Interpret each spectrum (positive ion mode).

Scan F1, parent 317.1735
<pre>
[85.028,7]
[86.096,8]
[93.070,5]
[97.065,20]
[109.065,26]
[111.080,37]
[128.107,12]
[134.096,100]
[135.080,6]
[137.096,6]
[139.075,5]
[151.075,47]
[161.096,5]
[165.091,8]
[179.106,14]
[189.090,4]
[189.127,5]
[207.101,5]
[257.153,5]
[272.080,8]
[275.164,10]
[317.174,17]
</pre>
Likely formula C19H24O4 ([M+H]+, ion C19H25O4+). Retention time: 4.4 min.
Peak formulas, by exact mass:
  317.174 = precursor
  275.164 = C17H23O3+ (C2H2O lost)
  257.153 = C17H21O2+ (C2H4O2 lost)
  207.101 = C12H15O3+
  189.127 = C13H17O+
  189.090 = C12H13O2+
  179.106 = C11H15O2+
  165.091 = C10H13O2+
  161.096 = C11H13O+
  151.075 = C9H11O2+
  139.075 = C8H11O2+
  137.096 = C9H13O+
  135.080 = C9H11O+
  111.080 = C7H11O+
  109.065 = C7H9O+
  97.065 = C6H9O+
  93.070 = C7H9+
  85.028 = C4H5O2+

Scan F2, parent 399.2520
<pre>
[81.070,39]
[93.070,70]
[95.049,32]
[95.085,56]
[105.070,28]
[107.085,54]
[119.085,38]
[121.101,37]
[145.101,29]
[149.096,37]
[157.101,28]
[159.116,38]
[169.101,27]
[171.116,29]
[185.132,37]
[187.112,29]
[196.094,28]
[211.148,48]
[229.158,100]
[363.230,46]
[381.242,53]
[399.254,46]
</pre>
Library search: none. No confident formula. Neutral losses: H2O to 381.242, 2 H2O to 363.230. Low-mass fragments fit 171.116 C13H15+, 169.101 C13H13+, 159.116 C12H15+, 157.101 C12H13+, 149.096 C10H13O+, 145.101 C11H13+, 119.085 C9H11+, 107.085 C8H11+, 105.070 C8H9+, 95.085 C7H11+, 95.049 C6H7O+, 93.070 C7H9+, 81.070 C6H9+. Retention time: 4.4 min.

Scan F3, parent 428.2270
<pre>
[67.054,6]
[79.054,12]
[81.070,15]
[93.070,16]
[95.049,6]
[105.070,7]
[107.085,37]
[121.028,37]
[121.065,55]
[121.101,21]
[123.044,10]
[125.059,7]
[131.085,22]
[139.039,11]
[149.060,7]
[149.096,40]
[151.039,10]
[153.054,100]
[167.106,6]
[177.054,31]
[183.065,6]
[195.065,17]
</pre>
Tentative composition C21H34NO8+. Retention time: 4.4 min.
Peak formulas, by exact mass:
  195.065 = C10H11O4+
  183.065 = C9H11O4+
  177.054 = C10H9O3+
  167.106 = C10H15O2+
  153.054 = C8H9O3+
  151.039 = C8H7O3+
  149.096 = C10H13O+
  149.060 = C9H9O2+
  139.039 = C7H7O3+
  131.085 = C10H11+
  125.059 = C7H9O2+
  123.044 = C7H7O2+
  121.065 = C8H9O+
  121.028 = C7H5O2+
  107.085 = C8H11+
  105.070 = C8H9+
  95.049 = C6H7O+
  93.070 = C7H9+
  81.070 = C6H9+
  79.054 = C6H7+
  67.054 = C5H7+

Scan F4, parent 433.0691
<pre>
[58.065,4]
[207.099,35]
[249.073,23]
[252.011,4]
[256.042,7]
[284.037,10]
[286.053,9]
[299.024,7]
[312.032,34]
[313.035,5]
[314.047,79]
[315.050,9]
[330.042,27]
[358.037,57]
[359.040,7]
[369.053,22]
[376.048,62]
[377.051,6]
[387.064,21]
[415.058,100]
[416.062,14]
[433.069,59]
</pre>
Reads as iron adduct ion (FeC18H21N2O7+). Retention time: 4.5 min.

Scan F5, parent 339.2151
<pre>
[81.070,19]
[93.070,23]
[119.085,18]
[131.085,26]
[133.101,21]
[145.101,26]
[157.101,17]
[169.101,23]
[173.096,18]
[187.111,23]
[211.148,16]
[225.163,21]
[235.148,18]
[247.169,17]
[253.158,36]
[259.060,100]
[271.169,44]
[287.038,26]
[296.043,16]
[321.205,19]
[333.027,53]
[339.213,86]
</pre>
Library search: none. No confident formula. Neutral losses: H2O to 321.205. Low-mass fragments fit 169.101 C13H13+, 157.101 C12H13+, 145.101 C11H13+, 133.101 C10H13+, 131.085 C10H11+, 119.085 C9H11+, 93.070 C7H9+, 81.070 C6H9+. Retention time: 4.5 min.

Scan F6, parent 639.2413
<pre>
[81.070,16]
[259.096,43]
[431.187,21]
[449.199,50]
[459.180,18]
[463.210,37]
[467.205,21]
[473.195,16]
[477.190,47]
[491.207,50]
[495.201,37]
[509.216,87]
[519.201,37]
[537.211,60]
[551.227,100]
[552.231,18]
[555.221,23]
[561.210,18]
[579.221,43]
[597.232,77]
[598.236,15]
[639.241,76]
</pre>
Tentatively CC(=O)OC1(C)C(=O)C2=COC3(C=C2C(=C2C(=O)C(C)(OC(C)=O)C(=O)C4=COC5(CCCC(C)O5)CC42)C1=O)CCCC(C)O3 or a related isomer (C34H38O12, [M+H]+). Retention time: 4.5 min.
Possible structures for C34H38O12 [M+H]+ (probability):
  0.36 CC(=O)OC1(C)C(=O)C2=COC3(C=C2C(=C2C(=O)C(C)(OC(C)=O)C(=O)C4=COC5(CCCC(C)O5)CC42)C1=O)CCCC(C)O3
  0.05 Cochliodone H, CC(=O)OC1(C)C(=O)C2=COC(CCCC(C)O)=CC2=C(C2=C3CC4(CCCC(C)O4)OC=C3C(=O)C(C)(OC(C)=O)C2=O)C1=O
  0.03 Cochliodone E, CC(=O)OC1(C)C(=O)C2=COC(CCCC(C)O)=CC2=C(C2=C3C=C(CCCC(C)O)OC=C3C(=O)C(C)(OC(C)=O)C2=O)C1=O
  0.56 something else
Peak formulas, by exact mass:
  639.241 = precursor
  597.232 = C32H37O11+ (C2H2O lost)
  579.221 = C32H35O10+ (C2H4O2 lost)
  561.210 = C32H33O9+ (C2H6O3 lost)
  555.221 = C30H35O10+ (C4H4O2 lost)
  551.227 = C31H35O9+ (C3H4O3 lost)
  537.211 = C30H33O9+
  519.201 = C30H31O8+
  509.216 = C29H33O8+
  495.201 = C28H31O8+
  491.207 = C29H31O7+
  477.190 = C28H29O7+
  473.195 = C29H29O6+
  467.205 = C27H31O7+
  463.210 = C28H31O6+
  459.180 = C28H27O6+
  259.096 = C15H15O4+
  81.070 = C6H9+

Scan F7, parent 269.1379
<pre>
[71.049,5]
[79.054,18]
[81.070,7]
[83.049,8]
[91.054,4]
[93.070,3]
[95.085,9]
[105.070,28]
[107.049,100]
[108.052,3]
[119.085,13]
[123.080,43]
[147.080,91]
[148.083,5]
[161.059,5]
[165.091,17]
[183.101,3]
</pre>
Likely formula C14H20O5 ([M+H]+, ion C14H21O5+). Retention time: 4.5 min.
Peak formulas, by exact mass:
  165.091 = C10H13O2+
  147.080 = C10H11O+
  123.080 = C8H11O+
  119.085 = C9H11+
  107.049 = C7H7O+
  105.070 = C8H9+
  95.085 = C7H11+
  91.054 = C7H7+
  83.049 = C5H7O+
  81.070 = C6H9+
  79.054 = C6H7+
  71.049 = C4H7O+

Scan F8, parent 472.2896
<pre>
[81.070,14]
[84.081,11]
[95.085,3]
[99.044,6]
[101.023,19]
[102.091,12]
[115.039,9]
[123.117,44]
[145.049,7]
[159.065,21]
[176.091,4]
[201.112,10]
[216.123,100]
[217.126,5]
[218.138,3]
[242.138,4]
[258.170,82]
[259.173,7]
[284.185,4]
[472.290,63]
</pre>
Tentative composition C24H42NO8+. A better scan would help confirm this. Retention time: 4.5 min.
Peak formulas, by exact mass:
  472.290 = precursor
  258.170 = C13H24NO4+
  216.123 = C10H18NO4+
  201.112 = C10H17O4+
  159.065 = C7H11O4+
  145.049 = C6H9O4+
  123.117 = C9H15+
  115.039 = C5H7O3+
  102.091 = C5H12NO+
  101.023 = C4H5O3+
  99.044 = C5H7O2+
  84.081 = C5H10N+
  81.070 = C6H9+

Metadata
Sample origin: Alternaria
Acquired on: Q Exactive
Study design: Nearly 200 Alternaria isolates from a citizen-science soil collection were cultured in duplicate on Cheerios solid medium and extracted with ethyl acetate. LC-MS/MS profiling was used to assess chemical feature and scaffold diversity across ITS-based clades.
This injection: method: C18 reverse phase, positive ESI, Q Exactive; material: fungal culture extract; extract: ethyl acetate; time: 3 weeks
Study: Chemical and Genetic Fungal Diversity
Repository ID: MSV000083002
